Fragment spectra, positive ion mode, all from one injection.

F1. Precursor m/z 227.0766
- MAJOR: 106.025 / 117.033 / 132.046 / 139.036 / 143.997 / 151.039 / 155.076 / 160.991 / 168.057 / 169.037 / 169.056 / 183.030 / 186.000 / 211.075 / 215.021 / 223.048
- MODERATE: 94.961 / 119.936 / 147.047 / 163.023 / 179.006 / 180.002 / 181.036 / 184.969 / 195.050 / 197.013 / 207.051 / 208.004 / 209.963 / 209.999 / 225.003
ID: Precursor loses CH4O to 195.050, C2H6O to 181.036. No confident formula. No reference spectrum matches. Retention time: 2.0 min.

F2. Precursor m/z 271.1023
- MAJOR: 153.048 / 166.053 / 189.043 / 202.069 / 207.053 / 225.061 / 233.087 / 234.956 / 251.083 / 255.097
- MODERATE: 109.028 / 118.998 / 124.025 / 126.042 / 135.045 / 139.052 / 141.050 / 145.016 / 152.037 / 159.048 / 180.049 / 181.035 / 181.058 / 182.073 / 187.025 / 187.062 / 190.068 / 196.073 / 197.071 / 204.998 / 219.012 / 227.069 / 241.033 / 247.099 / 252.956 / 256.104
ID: Precursor loses C2H6O to 225.061. No confident formula. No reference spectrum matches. Retention time: 2.4 min.

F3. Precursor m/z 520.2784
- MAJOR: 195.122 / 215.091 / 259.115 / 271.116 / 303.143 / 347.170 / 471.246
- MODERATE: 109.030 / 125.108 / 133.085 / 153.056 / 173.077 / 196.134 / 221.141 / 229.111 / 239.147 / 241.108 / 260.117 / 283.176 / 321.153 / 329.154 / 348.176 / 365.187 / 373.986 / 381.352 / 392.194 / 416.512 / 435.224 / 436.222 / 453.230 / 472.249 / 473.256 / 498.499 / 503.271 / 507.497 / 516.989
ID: Formula candidates: C24H42NO11+ (93% of fragment height). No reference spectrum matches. Retention time: 2.4 min.

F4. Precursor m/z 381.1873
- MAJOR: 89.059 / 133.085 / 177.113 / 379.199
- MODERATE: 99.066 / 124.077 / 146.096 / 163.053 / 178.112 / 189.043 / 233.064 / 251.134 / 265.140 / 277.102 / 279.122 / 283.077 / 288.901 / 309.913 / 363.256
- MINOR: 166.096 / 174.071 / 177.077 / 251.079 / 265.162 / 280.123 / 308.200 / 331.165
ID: Best ion formula, uncertain: C20H29O7+. The call may need more than this one scan. (p = 0.63). Retention time: 3.5 min.

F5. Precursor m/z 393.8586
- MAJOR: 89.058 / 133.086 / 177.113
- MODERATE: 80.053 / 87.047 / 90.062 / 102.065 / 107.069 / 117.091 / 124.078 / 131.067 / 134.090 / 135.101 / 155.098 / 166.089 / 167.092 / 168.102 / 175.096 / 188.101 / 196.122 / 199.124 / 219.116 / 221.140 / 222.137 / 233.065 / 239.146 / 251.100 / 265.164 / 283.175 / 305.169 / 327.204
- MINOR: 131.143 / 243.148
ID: Low-mass fragments fit 135.101 C6H15O3+, 124.078 C7H10NO+, 107.069 C4H11O3+. No confident formula. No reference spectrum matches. Retention time: 3.6 min.

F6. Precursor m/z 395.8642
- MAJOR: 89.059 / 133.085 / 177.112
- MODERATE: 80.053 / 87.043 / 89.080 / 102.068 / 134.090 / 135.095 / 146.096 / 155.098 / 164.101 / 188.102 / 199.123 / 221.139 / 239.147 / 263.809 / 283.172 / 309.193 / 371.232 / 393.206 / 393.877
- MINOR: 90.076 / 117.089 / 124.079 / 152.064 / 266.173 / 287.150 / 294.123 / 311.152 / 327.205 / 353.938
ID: Low-mass fragments fit 89.059 C4H9O2+, 87.043 C4H7O2+. No confident formula. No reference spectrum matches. Retention time: 3.6 min.

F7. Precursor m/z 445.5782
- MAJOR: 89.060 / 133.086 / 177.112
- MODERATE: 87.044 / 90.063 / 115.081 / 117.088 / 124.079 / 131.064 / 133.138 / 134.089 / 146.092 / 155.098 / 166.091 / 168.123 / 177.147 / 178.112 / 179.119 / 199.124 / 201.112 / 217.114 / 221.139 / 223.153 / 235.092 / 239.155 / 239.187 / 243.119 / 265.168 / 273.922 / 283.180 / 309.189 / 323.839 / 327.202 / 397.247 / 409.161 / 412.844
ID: Low-mass fragments fit 89.060 C4H9O2+, 87.044 C4H7O2+. No confident formula. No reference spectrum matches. Retention time: 3.7 min.

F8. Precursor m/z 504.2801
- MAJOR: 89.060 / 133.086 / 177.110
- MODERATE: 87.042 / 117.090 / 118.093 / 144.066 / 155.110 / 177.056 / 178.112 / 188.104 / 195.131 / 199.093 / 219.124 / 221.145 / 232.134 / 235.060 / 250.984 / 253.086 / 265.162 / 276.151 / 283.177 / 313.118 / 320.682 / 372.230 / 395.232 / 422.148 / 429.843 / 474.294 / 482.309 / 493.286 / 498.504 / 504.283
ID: Low-mass fragments fit 89.060 C4H9O2+, 87.042 C4H7O2+. No confident formula. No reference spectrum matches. Retention time: 3.8 min.

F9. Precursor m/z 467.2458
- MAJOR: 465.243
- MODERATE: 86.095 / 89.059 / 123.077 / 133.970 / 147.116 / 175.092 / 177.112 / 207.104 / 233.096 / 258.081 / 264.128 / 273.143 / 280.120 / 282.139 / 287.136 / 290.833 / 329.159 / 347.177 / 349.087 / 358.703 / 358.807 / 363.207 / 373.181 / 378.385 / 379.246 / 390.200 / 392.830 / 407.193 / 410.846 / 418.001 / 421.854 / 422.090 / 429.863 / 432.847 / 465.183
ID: Low-mass fragments fit 89.059 C4H9O2+, 86.095 C5H12N+. No confident formula. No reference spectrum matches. Retention time: 3.9 min.

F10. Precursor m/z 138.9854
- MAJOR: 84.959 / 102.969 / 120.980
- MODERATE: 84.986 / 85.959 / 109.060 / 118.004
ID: Reads as inorganic or metal-containing ion. This scan alone may not settle the call. (p = 0.75). Retention time: 4.0 min.

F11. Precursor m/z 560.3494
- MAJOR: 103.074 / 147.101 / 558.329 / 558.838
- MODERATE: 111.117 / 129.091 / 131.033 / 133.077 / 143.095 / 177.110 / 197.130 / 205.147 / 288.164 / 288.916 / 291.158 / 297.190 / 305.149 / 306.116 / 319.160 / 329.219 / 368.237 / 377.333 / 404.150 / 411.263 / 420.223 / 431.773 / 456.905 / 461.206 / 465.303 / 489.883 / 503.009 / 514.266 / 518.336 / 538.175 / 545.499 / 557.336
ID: Precursor loses C2H2O to 518.336. Low-mass fragments fit 111.117 C8H15+. No confident formula. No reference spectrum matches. Retention time: 4.4 min.

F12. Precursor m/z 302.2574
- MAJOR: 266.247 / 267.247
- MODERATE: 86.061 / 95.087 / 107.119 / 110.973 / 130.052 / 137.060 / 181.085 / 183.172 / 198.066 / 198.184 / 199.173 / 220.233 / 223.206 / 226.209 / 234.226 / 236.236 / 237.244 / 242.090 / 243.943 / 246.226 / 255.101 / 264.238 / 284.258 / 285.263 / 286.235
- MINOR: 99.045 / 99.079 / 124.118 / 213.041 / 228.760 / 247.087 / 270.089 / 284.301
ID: Low-mass fragments fit 95.087 C7H11+, 86.061 C4H8NO+. No confident formula. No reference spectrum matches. Retention time: 4.5 min.

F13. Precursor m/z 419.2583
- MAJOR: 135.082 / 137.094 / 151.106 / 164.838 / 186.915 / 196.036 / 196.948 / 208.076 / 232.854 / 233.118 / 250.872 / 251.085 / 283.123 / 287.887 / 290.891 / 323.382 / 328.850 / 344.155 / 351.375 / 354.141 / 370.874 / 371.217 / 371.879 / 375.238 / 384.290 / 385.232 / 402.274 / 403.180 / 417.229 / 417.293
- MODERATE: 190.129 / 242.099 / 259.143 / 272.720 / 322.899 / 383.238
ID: Precursor loses 2 H2O to 383.238. Low-mass fragments fit 151.106 C5H15N2O3+. No confident formula. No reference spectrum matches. Retention time: 5.0 min.

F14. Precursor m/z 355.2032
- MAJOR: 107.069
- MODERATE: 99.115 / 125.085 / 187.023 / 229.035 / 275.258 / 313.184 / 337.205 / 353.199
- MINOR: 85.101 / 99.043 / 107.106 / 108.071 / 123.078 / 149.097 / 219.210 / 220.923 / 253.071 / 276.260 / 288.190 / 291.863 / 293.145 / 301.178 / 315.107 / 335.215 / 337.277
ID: Low-mass fragments fit 107.069 C4H11O3+, 99.115 C7H15+. No confident formula. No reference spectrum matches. Retention time: 6.0 min.

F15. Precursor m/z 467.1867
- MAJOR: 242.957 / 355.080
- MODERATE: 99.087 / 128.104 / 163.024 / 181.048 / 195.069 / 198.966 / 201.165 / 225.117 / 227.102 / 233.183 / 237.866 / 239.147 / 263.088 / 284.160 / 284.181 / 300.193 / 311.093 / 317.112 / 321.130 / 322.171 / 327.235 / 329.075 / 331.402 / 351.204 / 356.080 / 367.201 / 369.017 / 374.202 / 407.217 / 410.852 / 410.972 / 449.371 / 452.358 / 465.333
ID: Formula candidates: C23H32KN4O2S+ (81% of fragment height). The first would be C23H32N4O2S as [M+K]+. Under C23H32KN4O2S+: peaks explained: 356.080 C16H19KN3O2S+, 239.147 C14H23OS+, 225.117 C10H17N4S+. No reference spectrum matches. Retention time: 6.3 min.

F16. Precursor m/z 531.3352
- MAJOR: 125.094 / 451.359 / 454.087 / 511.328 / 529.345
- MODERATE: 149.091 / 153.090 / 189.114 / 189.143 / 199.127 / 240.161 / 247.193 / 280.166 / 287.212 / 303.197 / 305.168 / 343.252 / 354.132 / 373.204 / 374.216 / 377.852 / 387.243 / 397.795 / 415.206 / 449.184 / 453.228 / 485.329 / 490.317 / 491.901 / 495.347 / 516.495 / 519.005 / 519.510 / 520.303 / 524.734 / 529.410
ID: Precursor loses HF to 511.328, CH2O2 to 485.329. Low-mass fragments fit 149.091 C5H13N2O3+. No confident formula. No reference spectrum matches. Retention time: 6.3 min.

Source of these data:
Species: Homo sapiens
MS platform: maXis
Clinical group: healthy
Method: C18 reverse phase, ESI positive, maXis
Material: facial skin swab
Extract: ethanol-water 1:1
Title: Shiseido skin samples
Keywords: skin, beauty products
Repository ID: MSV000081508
